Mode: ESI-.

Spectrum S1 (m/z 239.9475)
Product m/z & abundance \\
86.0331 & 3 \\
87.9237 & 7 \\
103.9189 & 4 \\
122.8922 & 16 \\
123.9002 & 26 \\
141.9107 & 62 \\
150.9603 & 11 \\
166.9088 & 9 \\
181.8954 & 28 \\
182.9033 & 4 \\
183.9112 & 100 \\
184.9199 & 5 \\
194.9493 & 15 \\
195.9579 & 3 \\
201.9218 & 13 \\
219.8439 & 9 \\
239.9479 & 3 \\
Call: Likely inorganic or metal-containing ion. Confidence 0.80. Eluted at 1064 s. CE 25.

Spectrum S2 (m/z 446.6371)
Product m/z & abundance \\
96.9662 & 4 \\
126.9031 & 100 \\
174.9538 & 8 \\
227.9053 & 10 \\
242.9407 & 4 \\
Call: Likely inorganic or metal-containing ion. Confidence 0.80. Eluted at 1064 s. CE 25.

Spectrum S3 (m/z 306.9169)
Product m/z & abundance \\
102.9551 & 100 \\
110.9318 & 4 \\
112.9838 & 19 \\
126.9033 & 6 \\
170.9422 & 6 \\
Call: Likely inorganic or metal-containing ion. Confidence 0.80. Eluted at 1065 s. CE 25.

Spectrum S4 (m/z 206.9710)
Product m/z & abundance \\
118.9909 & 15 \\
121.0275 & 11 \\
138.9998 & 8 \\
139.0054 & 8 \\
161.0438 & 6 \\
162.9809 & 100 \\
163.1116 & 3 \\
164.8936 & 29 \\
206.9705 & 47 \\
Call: Likely inorganic or metal-containing ion. Confidence 0.80. Eluted at 1063 s. CE 25.

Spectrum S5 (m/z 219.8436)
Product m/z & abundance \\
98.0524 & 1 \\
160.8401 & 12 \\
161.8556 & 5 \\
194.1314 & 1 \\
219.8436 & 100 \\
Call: Likely inorganic or metal-containing ion. Confidence 0.65. Eluted at 1066 s. CE 25.

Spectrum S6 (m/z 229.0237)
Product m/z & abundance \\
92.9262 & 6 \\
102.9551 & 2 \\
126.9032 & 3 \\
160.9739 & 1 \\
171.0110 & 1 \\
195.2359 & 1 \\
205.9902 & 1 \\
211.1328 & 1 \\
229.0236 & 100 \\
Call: Likely inorganic or metal-containing ion. Confidence 0.80. Eluted at 1065 s. CE 25.

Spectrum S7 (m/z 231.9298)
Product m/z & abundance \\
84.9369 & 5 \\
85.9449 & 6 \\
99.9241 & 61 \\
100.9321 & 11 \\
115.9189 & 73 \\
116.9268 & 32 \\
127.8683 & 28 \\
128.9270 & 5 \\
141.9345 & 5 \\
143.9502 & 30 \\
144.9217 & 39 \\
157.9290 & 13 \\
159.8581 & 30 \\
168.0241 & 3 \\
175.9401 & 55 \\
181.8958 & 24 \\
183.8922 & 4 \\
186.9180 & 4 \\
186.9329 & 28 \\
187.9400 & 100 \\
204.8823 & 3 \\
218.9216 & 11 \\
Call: Likely inorganic or metal-containing ion. Confidence 0.80. Eluted at 1064 s. CE 25.

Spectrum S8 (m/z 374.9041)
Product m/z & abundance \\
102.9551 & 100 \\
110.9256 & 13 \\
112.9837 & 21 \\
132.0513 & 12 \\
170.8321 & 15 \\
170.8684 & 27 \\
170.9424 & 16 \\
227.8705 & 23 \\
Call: Likely inorganic or metal-containing ion. Confidence 0.80. Eluted at 1066 s. CE 25.

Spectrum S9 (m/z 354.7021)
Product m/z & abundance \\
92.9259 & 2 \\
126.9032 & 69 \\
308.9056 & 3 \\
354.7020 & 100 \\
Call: Likely inorganic or metal-containing ion. Confidence 0.80. Eluted at 1065 s. CE 25.

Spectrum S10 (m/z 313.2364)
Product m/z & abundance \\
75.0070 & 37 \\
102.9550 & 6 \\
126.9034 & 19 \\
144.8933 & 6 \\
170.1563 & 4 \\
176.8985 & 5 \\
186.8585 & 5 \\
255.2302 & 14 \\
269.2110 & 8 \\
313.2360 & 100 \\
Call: Best ion formula, uncertain: C18H33O4-. Eluted at 1063 s. CE 25.

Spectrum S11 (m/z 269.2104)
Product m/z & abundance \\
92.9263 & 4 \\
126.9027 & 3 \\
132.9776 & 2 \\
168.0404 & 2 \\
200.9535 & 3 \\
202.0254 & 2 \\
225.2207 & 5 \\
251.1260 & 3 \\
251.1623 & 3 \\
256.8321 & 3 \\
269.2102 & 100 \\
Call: Best ion formula, uncertain: C16H29O3-. This scan alone may not settle the call. Eluted at 1065 s. CE 25.

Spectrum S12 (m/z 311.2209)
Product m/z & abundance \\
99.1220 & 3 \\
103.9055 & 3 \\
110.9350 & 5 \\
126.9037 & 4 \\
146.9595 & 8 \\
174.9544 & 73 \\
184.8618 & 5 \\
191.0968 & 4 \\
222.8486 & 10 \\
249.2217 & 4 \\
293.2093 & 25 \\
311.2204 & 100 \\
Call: Best ion formula, uncertain: C18H31O4-. Eluted at 1064 s. CE 25.

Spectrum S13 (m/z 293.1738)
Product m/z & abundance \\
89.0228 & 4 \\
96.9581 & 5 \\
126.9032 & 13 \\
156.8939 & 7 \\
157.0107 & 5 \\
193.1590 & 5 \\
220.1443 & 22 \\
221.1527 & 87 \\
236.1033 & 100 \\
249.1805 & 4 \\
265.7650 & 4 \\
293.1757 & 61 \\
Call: Candidate ion formulas, none certain: C17H25O4-, score 0.81. If C17H25O4-: fragments: 221.1527 C14H21O2-, 193.1590 C13H21O-, 89.0228 C3H5O3-. Eluted at 1064 s. CE 25.

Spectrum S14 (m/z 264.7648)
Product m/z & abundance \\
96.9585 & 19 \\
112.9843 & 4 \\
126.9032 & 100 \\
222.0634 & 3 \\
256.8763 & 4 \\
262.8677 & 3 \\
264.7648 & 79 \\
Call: Likely inorganic or metal-containing ion. Confidence 0.80. The spectrum may be mixed. Eluted at 1064 s. CE 25.

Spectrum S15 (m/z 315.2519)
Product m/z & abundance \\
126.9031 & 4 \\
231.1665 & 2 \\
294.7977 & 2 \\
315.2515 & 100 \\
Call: Best ion formula, uncertain: C18H35O4-. Eluted at 1064 s. CE 25.

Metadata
Species: Mus musculus
Instrument: Thermo Q Exactive Plus Orbitrap
This injection: genotype: wild type; time: 16 weeks; treatment: normal diet; material: liver; method: negative mode, reversed phase C18; chromatography: Reversed phase; ACQUITY UPLC CSH C18 (100 x 2.1mm,1.7um)
Dataset: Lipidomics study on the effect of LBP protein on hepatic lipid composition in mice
